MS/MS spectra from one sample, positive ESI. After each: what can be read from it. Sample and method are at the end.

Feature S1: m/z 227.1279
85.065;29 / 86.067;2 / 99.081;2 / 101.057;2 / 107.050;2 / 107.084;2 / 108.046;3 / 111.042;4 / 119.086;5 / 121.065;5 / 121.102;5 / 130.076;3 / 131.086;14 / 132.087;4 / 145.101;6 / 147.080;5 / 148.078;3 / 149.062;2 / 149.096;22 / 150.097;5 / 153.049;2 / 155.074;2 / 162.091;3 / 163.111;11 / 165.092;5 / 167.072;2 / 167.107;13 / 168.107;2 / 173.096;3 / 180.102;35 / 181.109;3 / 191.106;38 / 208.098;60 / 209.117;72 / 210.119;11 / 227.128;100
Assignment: Ion C12H19O4+, likely [M+H]+ of C12H18O4; structure open. (p = 0.89). RT = 135 s.
Ranked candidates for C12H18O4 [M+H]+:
  10% 12-hydroxyjasmonic acid, O=C(O)CC1CCC(=O)C1CC=CCCO
  90% not listed
Peak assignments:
  m/z 85.065 C5H9O+
  m/z 119.086 C9H11+
  m/z 121.065 C8H9O+
  m/z 121.102 C9H13+
  m/z 131.086 C10H11+ (loss of C2H8O4)
  m/z 145.101 C11H13+ (loss of CH6O4)
  m/z 147.080 C10H11O+ (loss of C2H8O3)
  m/z 149.096 C10H13O+ (loss of C2H6O3)
  m/z 163.111 C11H15O+ (loss of CH2O2 + H2O)
  m/z 165.092 C10H13O2+ (loss of C2H6O2)
  m/z 167.107 C10H15O2+ (loss of C2H4O2)
  m/z 191.106 C12H15O2+ (loss of 2 H2O)
  m/z 209.117 C12H17O3+ (loss of H2O)
  m/z 227.128 precursor

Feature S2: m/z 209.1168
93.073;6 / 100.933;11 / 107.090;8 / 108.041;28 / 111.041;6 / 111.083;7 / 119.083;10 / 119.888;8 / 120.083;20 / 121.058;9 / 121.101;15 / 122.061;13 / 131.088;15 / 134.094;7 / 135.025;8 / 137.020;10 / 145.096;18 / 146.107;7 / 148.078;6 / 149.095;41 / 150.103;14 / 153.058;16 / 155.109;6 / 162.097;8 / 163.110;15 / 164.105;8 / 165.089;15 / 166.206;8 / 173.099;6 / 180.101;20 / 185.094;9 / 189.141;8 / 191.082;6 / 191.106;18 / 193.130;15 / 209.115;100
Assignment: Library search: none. No confident formula. Mass differences fit H2O to 191.106, C2H4O2 to 149.095. Fragments with one fitting formula: 121.101 C9H13+. RT = 136 s

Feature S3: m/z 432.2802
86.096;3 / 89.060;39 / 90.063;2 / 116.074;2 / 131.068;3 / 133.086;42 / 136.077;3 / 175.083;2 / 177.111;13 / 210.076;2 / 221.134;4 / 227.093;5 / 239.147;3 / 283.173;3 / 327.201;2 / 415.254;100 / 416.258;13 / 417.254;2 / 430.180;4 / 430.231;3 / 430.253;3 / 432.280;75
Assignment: Likely Nonaethylene glycol, OCCOCCOCCOCCOCCOCCOCCOCCOCCO (C18H38O10, [M+NH4]+). Class: Organooxygen compounds. (p = 0.85). RT = 136 s.
Ranked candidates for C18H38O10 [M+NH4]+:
  85% Nonaethylene glycol, OCCOCCOCCOCCOCCOCCOCCOCCOCCO
  15% not listed
Peak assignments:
  m/z 89.060 C4H9O2+ (*CCOCCO)
  m/z 133.086 C6H13O3+ (*CCOCCOCCO)
  m/z 177.111 C8H17O4+ (*CCOCCOCCOCCO)
  m/z 227.093 C11H15O5+
  m/z 415.254 C18H39O10+ (loss of NH3)
  m/z 432.280 precursor

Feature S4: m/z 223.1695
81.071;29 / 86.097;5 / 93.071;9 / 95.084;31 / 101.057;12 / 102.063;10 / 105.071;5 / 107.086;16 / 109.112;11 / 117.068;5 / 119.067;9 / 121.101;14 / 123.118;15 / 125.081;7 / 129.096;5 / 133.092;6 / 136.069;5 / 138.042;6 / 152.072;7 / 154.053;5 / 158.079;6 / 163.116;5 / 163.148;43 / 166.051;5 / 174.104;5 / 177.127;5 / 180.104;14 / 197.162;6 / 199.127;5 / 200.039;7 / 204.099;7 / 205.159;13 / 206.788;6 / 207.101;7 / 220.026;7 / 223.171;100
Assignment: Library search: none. No confident formula. Mass differences fit H2O to 205.159, C2H6O to 177.127, C2H4O2 to 163.148. Fragments with one fitting formula: 163.148 C12H19+, 121.101 C9H13+, 107.086 C8H11+, 105.071 C8H9+, 93.071 C7H9+, 86.097 C5H12N+, 81.071 C6H9+. RT = 137 s

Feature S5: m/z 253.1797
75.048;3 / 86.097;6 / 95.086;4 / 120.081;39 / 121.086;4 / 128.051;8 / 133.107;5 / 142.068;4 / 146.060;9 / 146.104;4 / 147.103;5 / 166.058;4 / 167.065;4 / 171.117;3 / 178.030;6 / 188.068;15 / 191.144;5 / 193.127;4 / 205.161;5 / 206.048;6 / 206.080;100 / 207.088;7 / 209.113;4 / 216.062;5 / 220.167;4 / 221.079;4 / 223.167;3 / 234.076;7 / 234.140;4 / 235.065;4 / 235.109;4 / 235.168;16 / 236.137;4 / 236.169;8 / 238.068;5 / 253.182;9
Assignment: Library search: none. No confident formula. Mass differences fit H2O to 235.168. Fragments with one fitting formula: 86.097 C5H12N+. RT = 138 s

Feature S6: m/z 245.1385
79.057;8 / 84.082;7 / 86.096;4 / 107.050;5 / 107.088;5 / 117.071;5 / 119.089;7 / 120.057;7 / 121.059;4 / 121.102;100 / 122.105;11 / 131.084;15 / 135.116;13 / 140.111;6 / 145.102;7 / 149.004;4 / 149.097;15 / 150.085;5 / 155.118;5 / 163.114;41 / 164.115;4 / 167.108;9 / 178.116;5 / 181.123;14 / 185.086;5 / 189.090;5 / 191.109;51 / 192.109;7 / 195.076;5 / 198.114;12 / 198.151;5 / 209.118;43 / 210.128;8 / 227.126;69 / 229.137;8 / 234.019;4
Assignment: Composition C12H21O5+; not identified further. Another ion of the same compound would help confirm this. RT = 139 s

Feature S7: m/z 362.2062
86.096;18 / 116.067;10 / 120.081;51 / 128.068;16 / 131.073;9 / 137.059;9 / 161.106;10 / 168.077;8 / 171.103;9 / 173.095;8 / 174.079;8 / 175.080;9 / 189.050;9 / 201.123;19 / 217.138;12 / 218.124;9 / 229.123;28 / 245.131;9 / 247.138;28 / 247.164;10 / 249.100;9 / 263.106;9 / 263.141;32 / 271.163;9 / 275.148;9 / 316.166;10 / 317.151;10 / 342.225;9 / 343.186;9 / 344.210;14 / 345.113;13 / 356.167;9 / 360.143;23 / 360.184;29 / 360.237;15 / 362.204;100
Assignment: Tentative composition C19H28N3O4+. This scan alone may not settle the call. RT = 141 s

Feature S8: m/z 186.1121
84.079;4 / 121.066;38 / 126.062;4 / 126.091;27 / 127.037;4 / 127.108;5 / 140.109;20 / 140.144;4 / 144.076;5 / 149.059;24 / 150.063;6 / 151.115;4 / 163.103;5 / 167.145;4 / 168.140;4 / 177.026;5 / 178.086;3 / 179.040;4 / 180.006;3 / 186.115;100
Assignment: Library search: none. No confident formula. Mass differences fit C2H4O2 to 126.091. RT = 142 s

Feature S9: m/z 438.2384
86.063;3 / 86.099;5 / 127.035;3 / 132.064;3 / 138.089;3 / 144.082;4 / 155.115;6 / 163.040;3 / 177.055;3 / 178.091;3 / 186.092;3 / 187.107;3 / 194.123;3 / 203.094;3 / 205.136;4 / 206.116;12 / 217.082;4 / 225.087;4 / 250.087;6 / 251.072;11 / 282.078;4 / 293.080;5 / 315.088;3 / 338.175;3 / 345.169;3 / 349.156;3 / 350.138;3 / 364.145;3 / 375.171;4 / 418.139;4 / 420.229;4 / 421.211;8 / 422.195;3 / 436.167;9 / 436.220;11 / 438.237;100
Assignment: Composition C25H32N3O4+; not identified further. This scan alone may not settle the call. (p = 0.97). RT = 142 s.
Peak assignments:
  m/z 138.089 C3H12N3O3+
  m/z 144.082 C10H10N+
  m/z 163.040 C9H7O3+
  m/z 177.055 C10H9O3+
  m/z 186.092 C12H12NO+
  m/z 187.107 C8H15N2O3+
  m/z 225.087 C10H13N2O4+
  m/z 250.087 C16H12NO2+
  m/z 251.072 C16H11O3+
  m/z 282.078 C16H12NO4+
  m/z 293.080 C18H13O4+
  m/z 338.175 C21H24NO3+
  m/z 349.156 C21H21N2O3+ (loss of C4H11NO)
  m/z 350.138 C21H20NO4+ (loss of C4H12N2)
  m/z 375.171 C23H23N2O3+ (loss of C2H9NO)
  m/z 420.229 C25H30N3O3+ (loss of H2O)
  m/z 421.211 C25H29N2O4+ (loss of NH3)
  m/z 438.237 precursor

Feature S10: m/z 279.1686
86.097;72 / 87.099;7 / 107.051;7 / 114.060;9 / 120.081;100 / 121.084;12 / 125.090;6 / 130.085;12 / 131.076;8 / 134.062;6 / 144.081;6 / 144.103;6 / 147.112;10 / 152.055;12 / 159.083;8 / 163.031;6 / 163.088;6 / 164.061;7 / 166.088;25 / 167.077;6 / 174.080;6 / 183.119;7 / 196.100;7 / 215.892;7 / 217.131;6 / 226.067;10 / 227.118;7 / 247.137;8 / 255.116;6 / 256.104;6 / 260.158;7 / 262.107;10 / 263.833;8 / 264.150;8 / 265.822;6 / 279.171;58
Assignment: [M+H]+ of C15H22N2O3; a weak lead is H-Leu-Phe-OH, CC(C)CC(N)C(=O)NC(Cc1ccccc1)C(=O)O or something close to it. Class: Carboxylic acids and derivatives. (p = 0.58). RT = 142 s.
Ranked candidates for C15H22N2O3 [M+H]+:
  31% H-Leu-Phe-OH, CC(C)CC(N)C(=O)NC(Cc1ccccc1)C(=O)O
  6% H-Ile-Phe, CCC(C)C(N)C(=O)NC(Cc1ccccc1)C(=O)O
  63% not listed
Peak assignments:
  m/z 86.097 C5H12N+
  m/z 120.081 C8H10N+
  m/z 130.085 C6H12NO2+
  m/z 144.081 C10H10N+
  m/z 144.103 C7H14NO2+
  m/z 147.112 C6H15N2O2+
  m/z 163.088 C9H11N2O+
  m/z 227.118 C14H15N2O+ (loss of CH8O2)
  m/z 279.171 precursor

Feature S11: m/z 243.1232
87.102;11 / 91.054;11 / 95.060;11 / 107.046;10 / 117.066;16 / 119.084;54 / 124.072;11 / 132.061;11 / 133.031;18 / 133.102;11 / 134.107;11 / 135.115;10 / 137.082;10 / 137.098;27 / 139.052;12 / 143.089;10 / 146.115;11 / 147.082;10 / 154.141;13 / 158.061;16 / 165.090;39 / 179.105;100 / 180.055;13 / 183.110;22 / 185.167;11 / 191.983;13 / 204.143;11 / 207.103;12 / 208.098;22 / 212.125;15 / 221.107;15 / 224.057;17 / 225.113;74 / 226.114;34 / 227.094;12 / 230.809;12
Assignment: Tentative composition C12H19O5+. Much of the strong signal is not assigned to this ion. RT = 143 s

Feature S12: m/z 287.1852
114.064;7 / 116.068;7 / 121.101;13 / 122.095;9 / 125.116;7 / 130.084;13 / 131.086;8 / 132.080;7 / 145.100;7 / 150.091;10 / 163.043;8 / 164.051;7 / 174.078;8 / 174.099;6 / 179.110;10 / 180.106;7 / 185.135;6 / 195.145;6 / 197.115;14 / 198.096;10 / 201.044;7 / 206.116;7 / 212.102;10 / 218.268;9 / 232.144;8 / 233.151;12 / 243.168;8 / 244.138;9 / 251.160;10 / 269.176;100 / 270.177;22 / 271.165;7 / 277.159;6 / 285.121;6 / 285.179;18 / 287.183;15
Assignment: Tentative composition C15H27O5+. Another ion of the same compound would help confirm this. RT = 143 s

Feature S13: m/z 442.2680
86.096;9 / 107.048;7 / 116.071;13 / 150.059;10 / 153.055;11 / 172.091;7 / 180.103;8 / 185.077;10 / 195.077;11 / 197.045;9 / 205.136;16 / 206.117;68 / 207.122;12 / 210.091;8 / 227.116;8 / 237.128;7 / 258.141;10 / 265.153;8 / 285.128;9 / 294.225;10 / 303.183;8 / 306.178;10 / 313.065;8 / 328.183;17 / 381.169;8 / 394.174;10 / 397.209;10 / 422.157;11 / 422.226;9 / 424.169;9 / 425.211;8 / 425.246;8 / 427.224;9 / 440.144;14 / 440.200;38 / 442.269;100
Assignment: Tentative composition C25H36N3O4+. This scan alone may not settle the call. RT = 147 s

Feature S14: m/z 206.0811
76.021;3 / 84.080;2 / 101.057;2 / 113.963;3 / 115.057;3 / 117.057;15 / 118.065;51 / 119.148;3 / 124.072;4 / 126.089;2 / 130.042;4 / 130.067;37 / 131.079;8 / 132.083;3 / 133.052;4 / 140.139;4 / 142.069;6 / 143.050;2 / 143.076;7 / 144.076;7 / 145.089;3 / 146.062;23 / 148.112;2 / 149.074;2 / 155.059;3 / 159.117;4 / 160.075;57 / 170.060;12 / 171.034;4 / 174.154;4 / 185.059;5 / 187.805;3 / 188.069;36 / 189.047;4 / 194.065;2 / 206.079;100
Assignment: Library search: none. No confident formula. Mass differences fit 2 H2O to 170.060, CH2O2 to 160.075. RT = 149 s

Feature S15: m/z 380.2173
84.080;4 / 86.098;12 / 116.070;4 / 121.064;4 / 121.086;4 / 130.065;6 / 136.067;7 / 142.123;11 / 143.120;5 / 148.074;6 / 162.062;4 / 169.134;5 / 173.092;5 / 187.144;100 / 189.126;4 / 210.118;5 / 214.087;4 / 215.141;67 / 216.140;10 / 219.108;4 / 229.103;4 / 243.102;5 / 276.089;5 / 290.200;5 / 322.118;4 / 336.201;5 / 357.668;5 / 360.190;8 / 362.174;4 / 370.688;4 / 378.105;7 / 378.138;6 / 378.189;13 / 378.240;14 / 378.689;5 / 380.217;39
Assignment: Tentative composition C19H30N3O5+. (p = 0.61). RT = 150 s.
Ranked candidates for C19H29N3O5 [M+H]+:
  20% Thr-Ile-Phe, CCC(C)C(NC(=O)C(N)C(C)O)C(=O)NC(Cc1ccccc1)C(=O)O
  7% Thr-Leu-Phe, CC(C)CC(NC(=O)C(N)C(C)O)C(=O)NC(Cc1ccccc1)C(=O)O
  73% not listed
Peak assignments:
  m/z 116.070 C5H10NO2+
  m/z 130.065 C9H8N+
  m/z 142.123 C8H16NO+
  m/z 169.134 C9H17N2O+
  m/z 173.092 C7H13N2O3+
  m/z 187.144 C9H19N2O2+
  m/z 215.141 C10H19N2O3+
  m/z 216.140 C14H18NO+
  m/z 380.217 precursor

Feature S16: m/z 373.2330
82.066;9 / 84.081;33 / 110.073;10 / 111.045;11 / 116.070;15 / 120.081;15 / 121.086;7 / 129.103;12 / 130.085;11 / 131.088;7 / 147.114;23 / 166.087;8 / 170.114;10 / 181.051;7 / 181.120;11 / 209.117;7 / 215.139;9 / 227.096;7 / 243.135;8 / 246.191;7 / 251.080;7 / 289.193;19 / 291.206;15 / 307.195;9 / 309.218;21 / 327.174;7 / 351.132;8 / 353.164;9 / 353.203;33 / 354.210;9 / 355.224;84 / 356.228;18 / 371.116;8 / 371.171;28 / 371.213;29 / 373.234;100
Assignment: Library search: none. No confident formula. Mass differences fit H2O to 355.224, CH2O2 + H2O to 309.218. Fragments with one fitting formula: 120.081 C8H10N+, 116.070 C5H10NO2+, 111.045 C6H7O2+, 84.081 C5H10N+, 82.066 C5H8N+. Commonly read as 120.081 (phenylalanine immonium), 84.081 (lysine or pipecolate immonium), though other structures fit. RT = 150 s

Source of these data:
Organism: Mus musculus
Acquired on: maXis
Preparation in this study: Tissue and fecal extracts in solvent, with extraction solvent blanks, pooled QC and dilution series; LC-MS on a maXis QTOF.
Treatment: Streptococcus with PIC
Material: cecum
Project: CalTech murine model autism study
